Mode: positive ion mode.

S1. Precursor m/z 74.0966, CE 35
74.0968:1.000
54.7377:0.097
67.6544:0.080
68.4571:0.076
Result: Tentative composition C4H12N+. May be an in-source fragment. Retention time: 29 s.

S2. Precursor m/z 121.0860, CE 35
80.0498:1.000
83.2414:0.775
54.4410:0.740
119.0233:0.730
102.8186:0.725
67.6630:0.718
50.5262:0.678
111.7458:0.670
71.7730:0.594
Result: The ion is C5H13O3+. A better scan would help confirm this. Some main peaks are unassigned, so the spectrum may be mixed. Retention time: 25 s.

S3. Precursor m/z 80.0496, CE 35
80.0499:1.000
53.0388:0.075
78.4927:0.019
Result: The ion is C5H6N+. A better scan would help confirm this. Confidence 0.98. Retention time: 29 s.
Assigned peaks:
80.0499: C5H6N+ (precursor)
53.0388: C4H5+ (loss of HCN)

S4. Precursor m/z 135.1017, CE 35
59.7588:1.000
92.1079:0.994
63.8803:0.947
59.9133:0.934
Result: The ion is C6H15O3+. A better scan would help confirm this. Some main peaks are unassigned, so the spectrum may be mixed. Retention time: 29 s.

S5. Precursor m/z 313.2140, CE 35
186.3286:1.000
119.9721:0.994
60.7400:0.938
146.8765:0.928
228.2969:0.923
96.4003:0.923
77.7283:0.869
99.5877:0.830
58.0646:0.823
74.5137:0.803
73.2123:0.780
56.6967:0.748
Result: The ion is C16H34KO3+. This ion alone may not settle the call. Some main peaks are unassigned, so the spectrum may be mixed. Retention time: 27 s.

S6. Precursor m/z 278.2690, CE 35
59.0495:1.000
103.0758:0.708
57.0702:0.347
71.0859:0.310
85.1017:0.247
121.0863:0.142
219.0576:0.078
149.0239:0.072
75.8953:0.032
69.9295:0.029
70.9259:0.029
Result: Tentatively 1-[2-(2-methoxyethoxy)ethoxy]decane, CCCCCCCCCCOCCOCCOC or a related isomer (C15H32O3, [M+NH4]+). Confidence 0.52. Retention time: 28 s.
Ranked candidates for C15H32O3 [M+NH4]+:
52% 1-[2-(2-methoxyethoxy)ethoxy]decane, CCCCCCCCCCOCCOCCOC
4% 2-(1-decoxypropan-2-yloxy)ethanol, CCCCCCCCCCOCC(C)OCCO
44% none of these
Assigned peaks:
121.0863: C5H13O3+
103.0758: C5H11O2+
85.1017: C6H13+
71.0859: C5H11+
59.0495: C3H7O+
57.0702: C4H9+

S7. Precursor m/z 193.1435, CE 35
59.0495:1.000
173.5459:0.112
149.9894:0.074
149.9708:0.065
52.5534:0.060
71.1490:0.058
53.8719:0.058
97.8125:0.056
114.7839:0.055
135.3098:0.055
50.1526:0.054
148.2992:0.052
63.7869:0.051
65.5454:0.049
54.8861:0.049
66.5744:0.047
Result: C9H21O4+; most likely C9H20O4 as [M+H]+. No structure assigned. Confidence 0.70. Retention time: 29 s.
Assigned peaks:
59.0495: C3H7O+

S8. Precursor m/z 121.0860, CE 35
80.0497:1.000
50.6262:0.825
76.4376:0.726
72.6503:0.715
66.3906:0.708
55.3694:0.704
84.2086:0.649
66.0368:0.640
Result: Tentative composition C5H13O3+. A better scan would help confirm this. Some main peaks are unassigned, so the spectrum may be mixed. Retention time: 30 s.

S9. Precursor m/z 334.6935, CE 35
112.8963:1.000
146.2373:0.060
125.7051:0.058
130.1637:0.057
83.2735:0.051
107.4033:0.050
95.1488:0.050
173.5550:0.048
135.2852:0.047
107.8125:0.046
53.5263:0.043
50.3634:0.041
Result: Reads as inorganic or metal-containing ion. A better scan would help confirm this. Confidence 0.78. Retention time: 31 s.

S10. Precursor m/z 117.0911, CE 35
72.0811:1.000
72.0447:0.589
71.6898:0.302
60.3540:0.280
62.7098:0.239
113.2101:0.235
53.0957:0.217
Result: Tentative composition C6H13O2+. May be an in-source fragment. Some main peaks are unassigned, so the spectrum may be mixed. Retention time: 31 s.

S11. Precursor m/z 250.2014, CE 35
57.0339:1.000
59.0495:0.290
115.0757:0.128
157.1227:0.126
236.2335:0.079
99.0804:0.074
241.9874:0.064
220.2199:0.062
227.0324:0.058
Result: Tentative composition C12H28NO4+. Confidence 0.67. Retention time: 27 s.
Ranked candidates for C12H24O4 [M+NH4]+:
31% C=CCOCC(C)OCC(C)OCC(C)O
5% 2-[2-(2-prop-2-enoxypropoxy)propoxy]propan-1-ol, C=CCOC(C)COC(C)COC(C)CO
64% none of these
Assigned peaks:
157.1227: C9H17O2+ (loss of C3H11NO2)
115.0757: C6H11O2+
99.0804: C6H11O+
59.0495: C3H7O+
57.0339: C3H5O+

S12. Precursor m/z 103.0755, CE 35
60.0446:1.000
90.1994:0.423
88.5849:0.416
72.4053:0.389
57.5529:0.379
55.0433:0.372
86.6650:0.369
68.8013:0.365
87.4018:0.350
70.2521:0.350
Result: The ion is C5H11O2+. A better scan would help confirm this. Some main peaks are unassigned, so the spectrum may be mixed. Retention time: 31 s.

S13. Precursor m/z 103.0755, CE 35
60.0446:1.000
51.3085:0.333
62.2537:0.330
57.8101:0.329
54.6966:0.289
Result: The ion is C5H11O2+. A better scan would help confirm this. Some main peaks are unassigned, so the spectrum may be mixed. Retention time: 27 s.

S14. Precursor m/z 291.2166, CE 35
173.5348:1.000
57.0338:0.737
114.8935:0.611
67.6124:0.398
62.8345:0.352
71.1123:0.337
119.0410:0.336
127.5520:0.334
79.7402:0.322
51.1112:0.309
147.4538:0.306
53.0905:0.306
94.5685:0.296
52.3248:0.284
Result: Tentative composition C15H31O5+. Some main peaks are unassigned, so the spectrum may be mixed. Retention time: 26 s.

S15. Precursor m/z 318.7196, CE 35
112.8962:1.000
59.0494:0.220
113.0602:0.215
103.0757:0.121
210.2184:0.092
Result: Reads as inorganic or metal-containing ion. A better scan would help confirm this. Confidence 0.78. The spectrum may be mixed. Retention time: 27 s.

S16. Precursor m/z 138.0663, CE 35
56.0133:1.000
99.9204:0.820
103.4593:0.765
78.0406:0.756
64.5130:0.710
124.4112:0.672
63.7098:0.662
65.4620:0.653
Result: C6H8N3O+; most likely C6H7N3O as [M+H]+. No structure assigned. Some main peaks are unassigned, so the spectrum may be mixed. Retention time: 30 s.

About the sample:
Organism: Vibrio cholerae
Mass spectrometer: Thermo Fusion Orbitrap
Method: hilic pos
Material: bacterial cells
Strain: N16961 background
Sample: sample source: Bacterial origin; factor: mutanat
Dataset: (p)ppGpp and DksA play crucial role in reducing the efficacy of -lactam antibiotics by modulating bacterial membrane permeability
